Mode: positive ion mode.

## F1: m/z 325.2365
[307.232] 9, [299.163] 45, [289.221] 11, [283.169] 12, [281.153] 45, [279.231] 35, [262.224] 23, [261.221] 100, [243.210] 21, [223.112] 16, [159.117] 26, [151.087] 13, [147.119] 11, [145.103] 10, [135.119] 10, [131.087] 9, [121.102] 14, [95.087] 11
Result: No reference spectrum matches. No formula scored well. Precursor loses CH2O2 to 279.231, CH2O2 + H2O to 261.221. Small ions: 121.102 C9H13+. Observed at 4.2 min.

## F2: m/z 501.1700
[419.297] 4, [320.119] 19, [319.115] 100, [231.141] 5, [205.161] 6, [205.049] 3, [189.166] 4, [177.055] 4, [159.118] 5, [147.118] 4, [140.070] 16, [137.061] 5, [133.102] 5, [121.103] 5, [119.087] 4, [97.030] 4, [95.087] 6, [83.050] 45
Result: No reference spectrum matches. No formula scored well. Small ions: 159.118 C12H15+, 95.087 C7H11+, 83.050 C5H7O+. Observed at 4.2 min.

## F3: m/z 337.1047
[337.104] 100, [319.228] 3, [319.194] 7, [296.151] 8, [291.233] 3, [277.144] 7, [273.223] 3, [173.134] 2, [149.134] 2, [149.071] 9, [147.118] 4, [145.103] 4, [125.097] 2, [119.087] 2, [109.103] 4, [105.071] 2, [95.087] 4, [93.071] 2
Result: Tentative composition C18H18NaO5+. Observed at 4.2 min.

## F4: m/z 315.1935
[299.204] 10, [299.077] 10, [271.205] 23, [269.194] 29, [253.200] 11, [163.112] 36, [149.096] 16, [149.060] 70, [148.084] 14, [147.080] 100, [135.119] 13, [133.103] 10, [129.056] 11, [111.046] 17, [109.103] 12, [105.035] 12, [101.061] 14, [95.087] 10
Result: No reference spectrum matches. No formula scored well. Precursor loses CO2 to 271.205. Observed at 4.2 min.

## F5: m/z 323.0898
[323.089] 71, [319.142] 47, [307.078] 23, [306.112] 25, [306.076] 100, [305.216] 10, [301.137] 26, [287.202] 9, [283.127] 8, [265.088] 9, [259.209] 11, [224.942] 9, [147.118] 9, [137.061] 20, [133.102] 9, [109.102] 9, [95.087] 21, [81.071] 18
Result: The ion is C17H16NaO5+. This ion alone may not settle the call. Some main peaks are unassigned, so the spectrum may be mixed. Observed at 4.3 min.

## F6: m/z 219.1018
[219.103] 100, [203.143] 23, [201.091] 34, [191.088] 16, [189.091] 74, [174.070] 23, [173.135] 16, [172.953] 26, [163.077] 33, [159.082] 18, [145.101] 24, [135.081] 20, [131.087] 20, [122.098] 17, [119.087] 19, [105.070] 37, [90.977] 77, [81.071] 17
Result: The ion is C13H15O3+. A better scan would help confirm this. Observed at 4.4 min.

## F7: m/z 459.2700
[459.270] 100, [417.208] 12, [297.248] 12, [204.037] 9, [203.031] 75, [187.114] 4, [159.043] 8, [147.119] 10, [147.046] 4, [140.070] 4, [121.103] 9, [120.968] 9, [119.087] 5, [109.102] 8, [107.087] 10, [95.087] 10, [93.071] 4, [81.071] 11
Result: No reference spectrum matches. No formula scored well. Small ions: 119.087 C9H11+, 109.102 C8H13+, 93.071 C7H9+. Observed at 4.8 min.

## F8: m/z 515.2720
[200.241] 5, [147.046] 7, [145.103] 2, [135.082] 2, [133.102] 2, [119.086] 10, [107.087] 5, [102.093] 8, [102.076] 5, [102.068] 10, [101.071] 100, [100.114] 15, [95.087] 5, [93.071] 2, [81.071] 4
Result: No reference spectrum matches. No formula scored well. Small ions: 119.086 C9H11+, 101.071 C4H9N2O+. Observed at 4.9 min.

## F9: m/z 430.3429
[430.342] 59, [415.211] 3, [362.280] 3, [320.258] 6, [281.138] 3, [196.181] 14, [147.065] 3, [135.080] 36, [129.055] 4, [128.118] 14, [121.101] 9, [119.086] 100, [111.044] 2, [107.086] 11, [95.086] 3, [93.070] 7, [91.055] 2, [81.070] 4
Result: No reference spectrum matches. Formula candidates: C26H44N3O2+ (score 0.24, explains 87%). Small ions: 121.101 C9H13+, 119.086 C9H11+, 107.086 C8H11+, 93.070 C7H9+. Observed at 5.0 min.

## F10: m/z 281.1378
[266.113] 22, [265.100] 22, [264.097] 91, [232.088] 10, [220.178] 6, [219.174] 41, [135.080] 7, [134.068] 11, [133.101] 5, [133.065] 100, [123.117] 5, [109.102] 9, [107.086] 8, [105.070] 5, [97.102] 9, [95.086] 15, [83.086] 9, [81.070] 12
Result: Ion C15H21O5+, likely [M+H]+ of C15H20O5; structure open. Observed at 5.0 min.

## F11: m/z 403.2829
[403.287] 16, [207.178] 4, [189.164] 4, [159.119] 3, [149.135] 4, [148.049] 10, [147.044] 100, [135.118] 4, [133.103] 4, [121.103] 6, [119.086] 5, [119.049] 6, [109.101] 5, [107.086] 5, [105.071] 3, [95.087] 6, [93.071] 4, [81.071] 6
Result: Tentative composition C25H39O4+. A better scan would help confirm this. Confidence 0.88. Observed at 5.0 min.
Fragment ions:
  m/z 403.287 C25H39O4+ precursor
  m/z 189.164 C14H21+
  m/z 147.044 C9H7O2+
  m/z 119.086 C9H11+
  m/z 119.049 C8H7O+
  m/z 109.101 C8H13+
  m/z 107.086 C8H11+

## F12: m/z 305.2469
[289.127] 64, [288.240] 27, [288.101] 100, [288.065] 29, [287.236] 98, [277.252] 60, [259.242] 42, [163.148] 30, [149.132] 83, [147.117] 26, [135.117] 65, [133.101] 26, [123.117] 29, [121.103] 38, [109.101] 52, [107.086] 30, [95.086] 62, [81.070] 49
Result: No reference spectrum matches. No formula scored well. Precursor loses H2O to 287.236, CO to 277.252, CH2O2 to 259.242. Small ions: 163.148 C12H19+, 149.132 C11H17+, 147.117 C11H15+, 135.117 C10H15+, 133.101 C10H13+, 123.117 C9H15+, 109.101 C8H13+, 107.086 C8H11+, 95.086 C7H11+, 81.070 C6H9+. Observed at 5.1 min.

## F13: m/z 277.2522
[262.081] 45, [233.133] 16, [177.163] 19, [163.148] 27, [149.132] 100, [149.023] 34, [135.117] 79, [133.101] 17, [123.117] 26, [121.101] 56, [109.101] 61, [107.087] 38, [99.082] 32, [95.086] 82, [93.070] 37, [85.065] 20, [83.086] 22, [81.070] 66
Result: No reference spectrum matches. Formula candidates: C19H33O+ (score 0.56, explains 77%). Under C19H33O+: fragment formulas: 177.163 C13H21+, 163.148 C12H19+, 149.132 C11H17+, 135.117 C10H15+, 133.101 C10H13+, 123.117 C9H15+, 121.101 C9H13+, 109.101 C8H13+, 95.086 C7H11+, 93.070 C7H9+, 85.065 C5H9O+, 83.086 C6H11+, 81.070 C6H9+. Observed at 5.1 min.

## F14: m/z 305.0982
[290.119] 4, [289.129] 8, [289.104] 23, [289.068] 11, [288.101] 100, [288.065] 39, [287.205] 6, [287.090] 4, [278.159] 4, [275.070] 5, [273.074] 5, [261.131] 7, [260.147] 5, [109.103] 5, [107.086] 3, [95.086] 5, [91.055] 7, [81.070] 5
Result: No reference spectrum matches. No formula scored well. Small ions: 91.055 C7H7+, 81.070 C6H9+. Observed at 5.1 min.

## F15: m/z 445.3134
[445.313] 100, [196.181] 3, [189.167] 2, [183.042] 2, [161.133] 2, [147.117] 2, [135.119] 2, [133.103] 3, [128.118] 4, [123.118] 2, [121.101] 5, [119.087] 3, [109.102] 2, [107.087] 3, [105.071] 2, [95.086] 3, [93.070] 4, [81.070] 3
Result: The ion is C22H46NaO7+. This ion alone may not settle the call. Observed at 5.2 min.

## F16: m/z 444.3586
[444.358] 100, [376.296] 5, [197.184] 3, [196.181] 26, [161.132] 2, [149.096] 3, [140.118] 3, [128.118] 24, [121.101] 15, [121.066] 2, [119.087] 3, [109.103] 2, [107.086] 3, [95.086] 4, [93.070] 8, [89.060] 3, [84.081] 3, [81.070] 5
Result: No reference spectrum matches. Formula candidates: C27H46N3O2+ (score 0.32, explains 80%). Precursor loses C5H8 to 376.296. Small ions: 161.132 C12H17+, 140.118 C7H14N3+, 121.101 C9H13+, 107.086 C8H11+, 95.086 C7H11+, 93.070 C7H9+, 89.060 C4H9O2+, 84.081 C5H10N+, 81.070 C6H9+. Observed at 5.2 min.

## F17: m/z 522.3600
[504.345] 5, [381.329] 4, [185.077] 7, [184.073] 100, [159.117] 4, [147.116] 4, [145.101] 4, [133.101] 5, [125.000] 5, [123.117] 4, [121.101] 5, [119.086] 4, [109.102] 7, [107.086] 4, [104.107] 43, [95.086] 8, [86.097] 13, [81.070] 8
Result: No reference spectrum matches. Formula candidates: C33H48NO4+ (score 0.14, explains 85%). Small ions: 121.101 C9H13+, 109.102 C8H13+, 104.107 C5H14NO+, 95.086 C7H11+, 86.097 C5H12N+, 81.070 C6H9+. Observed at 5.3 min.

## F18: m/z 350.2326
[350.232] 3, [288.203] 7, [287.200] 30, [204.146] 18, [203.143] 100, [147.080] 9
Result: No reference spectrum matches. Formula candidates: C20H32NO4+ (score 0.74, explains 67%). Under C20H32NO4+: fragments: 287.200 C19H27O2+, 203.143 C14H19O+, 147.080 C10H11O+. Observed at 5.3 min.

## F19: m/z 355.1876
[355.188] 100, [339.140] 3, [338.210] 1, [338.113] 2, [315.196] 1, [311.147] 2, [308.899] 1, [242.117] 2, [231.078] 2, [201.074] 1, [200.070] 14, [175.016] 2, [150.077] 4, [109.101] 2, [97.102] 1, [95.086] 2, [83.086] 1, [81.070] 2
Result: The ion is C20H28NaO4+. This ion alone may not settle the call. Observed at 5.3 min.

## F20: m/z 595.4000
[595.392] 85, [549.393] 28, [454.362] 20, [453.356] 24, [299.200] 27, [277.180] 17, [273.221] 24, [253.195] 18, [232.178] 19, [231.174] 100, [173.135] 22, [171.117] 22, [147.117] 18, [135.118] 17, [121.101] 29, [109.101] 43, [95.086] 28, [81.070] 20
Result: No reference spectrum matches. No formula scored well. Precursor loses CH2O2 to 549.393. Small ions: 171.117 C13H15+, 147.117 C11H15+, 121.101 C9H13+, 109.101 C8H13+, 95.086 C7H11+, 81.070 C6H9+. Observed at 5.3 min.

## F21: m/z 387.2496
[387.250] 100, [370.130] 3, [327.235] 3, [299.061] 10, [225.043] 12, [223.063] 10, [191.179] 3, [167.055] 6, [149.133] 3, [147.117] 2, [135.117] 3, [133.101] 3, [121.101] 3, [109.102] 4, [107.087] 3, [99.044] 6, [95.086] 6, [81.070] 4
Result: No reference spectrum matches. No formula scored well. Small ions: 149.133 C11H17+, 147.117 C11H15+, 135.117 C10H15+, 133.101 C10H13+, 121.101 C9H13+, 109.102 C8H13+, 95.086 C7H11+, 81.070 C6H9+. Observed at 5.3 min.

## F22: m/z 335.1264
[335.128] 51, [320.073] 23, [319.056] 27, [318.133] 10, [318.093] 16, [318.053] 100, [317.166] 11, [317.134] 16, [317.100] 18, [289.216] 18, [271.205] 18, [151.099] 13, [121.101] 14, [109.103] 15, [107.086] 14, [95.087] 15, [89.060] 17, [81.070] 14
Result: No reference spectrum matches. No formula scored well. Small ions: 121.101 C9H13+, 107.086 C8H11+, 89.060 C4H9O2+, 81.070 C6H9+. Observed at 5.3 min.

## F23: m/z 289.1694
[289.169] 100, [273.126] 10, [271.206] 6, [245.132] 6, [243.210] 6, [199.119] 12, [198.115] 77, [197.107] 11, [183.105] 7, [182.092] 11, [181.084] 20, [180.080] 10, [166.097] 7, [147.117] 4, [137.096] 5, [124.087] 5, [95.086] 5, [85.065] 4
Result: [M+H]+ of C20H20N2; probably DTPD, Cc1ccccc1Nc1ccc(Nc2ccccc2C)cc1 or a near isomer. Confidence 0.72. Observed at 5.4 min.
Fragment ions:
  m/z 289.169 C20H21N2+ precursor
  m/z 245.132 C19H17+ loss of CH4N2
  m/z 198.115 C13H14N2+•
  m/z 197.107 C13H13N2+ loss of C7H8
  m/z 180.080 C13H10N+ loss of C7H11N
  m/z 147.117 C11H15+ loss of C9H6N2
  m/z 95.086 C7H11+ loss of C13H10N2
Possible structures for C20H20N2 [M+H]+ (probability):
  DTPD, Cc1ccccc1Nc1ccc(Nc2ccccc2C)cc1: 0.43
  Cc1ccc(Nc2ccc(Nc3ccccc3C)cc2)cc1: 0.05
  not listed: 0.52

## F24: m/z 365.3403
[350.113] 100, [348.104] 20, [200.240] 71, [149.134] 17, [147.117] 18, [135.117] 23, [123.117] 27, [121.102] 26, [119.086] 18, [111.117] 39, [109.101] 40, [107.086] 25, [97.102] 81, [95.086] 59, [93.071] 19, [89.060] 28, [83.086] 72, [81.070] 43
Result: The ion is C24H45O2+. Class: Fatty Acyls. Confidence 1.00. Observed at 5.6 min.
Fragment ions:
  m/z 147.117 C11H15+
  m/z 135.117 C10H15+
  m/z 123.117 C9H15+
  m/z 121.102 C9H13+
  m/z 119.086 C9H11+
  m/z 111.117 C8H15+
  m/z 109.101 C8H13+
  m/z 107.086 C8H11+
  m/z 97.102 C7H13+
  m/z 95.086 C7H11+
  m/z 93.071 C7H9+
  m/z 83.086 C6H11+
  m/z 81.070 C6H9+

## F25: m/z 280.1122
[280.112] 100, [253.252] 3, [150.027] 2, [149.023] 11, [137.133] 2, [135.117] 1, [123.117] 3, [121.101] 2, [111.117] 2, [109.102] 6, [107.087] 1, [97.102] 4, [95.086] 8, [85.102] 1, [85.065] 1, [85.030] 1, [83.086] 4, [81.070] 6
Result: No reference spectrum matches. Formula candidates: C13H18N3O2S+ (score 0.12, explains 78%). Small ions: 137.133 C10H17+, 135.117 C10H15+, 123.117 C9H15+, 121.101 C9H13+, 111.117 C8H15+, 109.102 C8H13+, 97.102 C7H13+, 95.086 C7H11+, 85.102 C6H13+, 85.065 C5H9O+, 83.086 C6H11+, 81.070 C6H9+. Observed at 5.6 min.

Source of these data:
Species named by the depositors: Homo sapiens
Acquired on: Q Exactive
Preparation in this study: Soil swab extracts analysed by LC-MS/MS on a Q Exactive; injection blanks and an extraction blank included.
This injection: material: soil beneath corpse left hip; setting: pine forest; treatment: corpse decomposition; health: post rupture; time: 6 days since placement
Dataset: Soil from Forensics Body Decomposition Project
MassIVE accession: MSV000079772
